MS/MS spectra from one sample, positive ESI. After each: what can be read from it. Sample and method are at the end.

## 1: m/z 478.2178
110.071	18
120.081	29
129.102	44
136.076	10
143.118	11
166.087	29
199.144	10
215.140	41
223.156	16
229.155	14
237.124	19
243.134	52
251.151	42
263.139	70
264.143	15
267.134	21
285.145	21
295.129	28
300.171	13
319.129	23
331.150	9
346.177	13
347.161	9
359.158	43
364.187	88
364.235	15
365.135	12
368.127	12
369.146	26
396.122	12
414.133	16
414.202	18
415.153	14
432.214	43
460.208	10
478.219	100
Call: Ion C23H32N3O8+, likely [M+H]+ of C23H31N3O8; structure open. Elutes at 160 s.
Annotated peaks: 110.071: C5H8N3+; 143.118: C7H15N2O+; 166.087: C9H12NO2+; 199.144: C10H19N2O2+; 215.140: C10H19N2O3+; 229.155: C11H21N2O3+; 237.124: C12H17N2O3+; 243.134: C11H19N2O4+; 263.139: C14H19N2O3+; 267.134: C13H19N2O4+; 285.145: C13H21N2O5+; 295.129: C14H19N2O5+; 300.171: C17H22N3O2+; 319.129: C16H19N2O5+; 331.150: C14H23N2O7+; 346.177: C18H24N3O4+; 347.161: C18H23N2O5+; 359.158: C16H25NO8+•; 364.187: C18H26N3O5+; 364.235: C20H32N2O4+•; 365.135: C17H21N2O7+; 369.146: C20H21N2O5+; 414.202: C22H28N3O5+; 432.214: C22H30N3O6+; 460.208: C23H30N3O7+; 478.219: precursor

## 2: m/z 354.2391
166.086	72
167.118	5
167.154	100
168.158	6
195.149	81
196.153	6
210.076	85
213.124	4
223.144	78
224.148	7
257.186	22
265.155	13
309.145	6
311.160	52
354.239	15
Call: Ion C18H32N3O4+, likely [M+H]+ of C18H31N3O4; structure open. Class: Carboxylic acids and derivatives. Elutes at 162 s.
Annotated peaks: 166.086: C9H12NO2+; 167.118: C9H15N2O+; 167.154: C10H19N2+; 195.149: C11H19N2O+; 210.076: C10H12NO4+; 213.124: C10H17N2O3+; 223.144: C12H19N2O2+; 257.186: C13H25N2O3+; 265.155: C14H21N2O3+; 354.239: precursor

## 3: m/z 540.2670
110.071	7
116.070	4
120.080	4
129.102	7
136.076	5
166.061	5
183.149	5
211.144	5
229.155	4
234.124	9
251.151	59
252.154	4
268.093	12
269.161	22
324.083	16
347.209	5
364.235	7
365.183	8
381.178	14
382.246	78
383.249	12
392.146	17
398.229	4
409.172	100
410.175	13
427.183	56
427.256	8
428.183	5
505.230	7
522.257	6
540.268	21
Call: Best ion formula, uncertain: C24H38N5O9+. Elutes at 162 s.
Annotated peaks: 110.071: C5H8N3+; 116.070: C5H10NO2+; 166.061: C7H8N3O2+; 183.149: C10H19N2O+; 211.144: C11H19N2O2+; 229.155: C11H21N2O3+; 234.124: C12H16N3O2+; 251.151: C12H19N4O2+; 268.093: C11H14N3O5+; 269.161: C12H21N4O3+; 324.083: C13H14N3O7+; 347.209: C18H27N4O3+; 364.235: C18H30N5O3+; 365.183: C17H25N4O5+; 381.178: C17H25N4O6+; 382.246: C18H32N5O4+; 392.146: C18H22N3O7+; 398.229: C19H32N3O6+; 409.172: C18H25N4O7+; 427.183: C18H27N4O8+; 427.256: C20H35N4O6+; 505.230: C24H33N4O8+; 522.257: C24H36N5O8+; 540.268: precursor

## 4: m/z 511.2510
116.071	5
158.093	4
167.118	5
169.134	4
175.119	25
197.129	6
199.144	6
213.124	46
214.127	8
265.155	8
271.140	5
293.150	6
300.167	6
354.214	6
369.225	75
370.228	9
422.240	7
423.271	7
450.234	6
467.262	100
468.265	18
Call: Neutral losses: CO2 to 467.262. Formula: undetermined. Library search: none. Elutes at 163 s.

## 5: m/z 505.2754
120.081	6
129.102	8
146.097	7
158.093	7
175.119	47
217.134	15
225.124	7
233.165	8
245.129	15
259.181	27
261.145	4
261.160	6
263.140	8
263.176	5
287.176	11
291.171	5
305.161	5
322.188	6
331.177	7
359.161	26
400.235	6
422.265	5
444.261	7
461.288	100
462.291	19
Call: Ion C24H37N6O6+, likely [M+H]+ of C24H36N6O6; structure open. Elutes at 163 s.
Annotated peaks: 146.097: C10H12N+; 158.093: C6H12N3O2+; 175.119: C6H15N4O2+; 217.134: C13H17N2O+; 225.124: C11H17N2O3+; 233.165: C14H21N2O+; 245.129: C14H17N2O2+; 259.181: C16H23N2O+; 261.145: C11H21N2O5+; 261.160: C15H21N2O2+; 263.140: C14H19N2O3+; 263.176: C15H23N2O2+; 287.176: C17H23N2O2+; 291.171: C16H23N2O3+; 305.161: C15H21N4O3+; 322.188: C15H24N5O3+; 331.177: C17H23N4O3+; 359.161: C19H23N2O5+; 400.235: C21H30N5O3+; 422.265: C22H36N3O5+; 444.261: C23H34N5O4+; 461.288: C23H37N6O4+

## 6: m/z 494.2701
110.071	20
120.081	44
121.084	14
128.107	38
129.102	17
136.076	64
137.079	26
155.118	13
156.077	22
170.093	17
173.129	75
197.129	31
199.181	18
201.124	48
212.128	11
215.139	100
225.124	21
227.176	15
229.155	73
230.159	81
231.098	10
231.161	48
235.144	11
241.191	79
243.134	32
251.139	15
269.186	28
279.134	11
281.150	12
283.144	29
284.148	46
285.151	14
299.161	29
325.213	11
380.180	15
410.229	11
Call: Ion C21H40N3O10+, likely [M+H]+ of C21H39N3O10; structure open. A better scan would help confirm this. Elutes at 163 s.
Annotated peaks: 110.071: C5H8N3+; 128.107: C7H14NO+; 155.118: C8H15N2O+; 156.077: C6H10N3O2+; 170.093: C7H12N3O2+; 173.129: C8H17N2O2+; 197.129: C10H17N2O2+; 199.181: C11H23N2O+; 201.124: C9H17N2O3+; 212.128: C11H18NO3+; 215.139: C10H19N2O3+; 225.124: C11H17N2O3+; 227.176: C12H23N2O2+; 229.155: C11H21N2O3+; 231.098: C9H15N2O5+; 235.144: C13H19N2O2+; 241.191: C13H25N2O2+; 243.134: C11H19N2O4+; 251.139: C13H19N2O3+; 269.186: C14H25N2O3+; 299.161: C14H23N2O5+; 325.213: C17H29N2O4+; 410.229: C20H32N3O6+

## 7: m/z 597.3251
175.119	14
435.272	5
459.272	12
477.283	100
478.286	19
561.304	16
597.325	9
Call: Neutral losses: 2 H2O to 561.304. Formula: undetermined. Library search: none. Elutes at 164 s.

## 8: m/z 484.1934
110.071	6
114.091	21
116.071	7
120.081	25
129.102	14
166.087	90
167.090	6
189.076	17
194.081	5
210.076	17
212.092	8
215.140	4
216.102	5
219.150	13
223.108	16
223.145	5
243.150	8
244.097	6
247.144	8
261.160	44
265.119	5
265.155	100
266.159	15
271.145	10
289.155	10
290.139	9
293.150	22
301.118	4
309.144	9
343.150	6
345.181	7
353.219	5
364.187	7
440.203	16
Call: Neutral losses: CO2 to 440.203. Small ions: 116.071 C5H10NO2+, 114.091 C6H12NO+, 110.071 C5H8N3+. Formula candidates: C21H30N3O10+ (96% of fragment height). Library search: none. Elutes at 164 s.

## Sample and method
Organism or sample type: Paenibacillus sp. BK673
MS platform: Q Exactive
Sample: method: C18 reverse phase, positive mode, Q Exactive; strain: Paenibacillus sp. BK673; material: culture supernatant; medium: R2A; extract: methanol-water (1:1)
Study: Populus trees 153 microbial isolates
MassIVE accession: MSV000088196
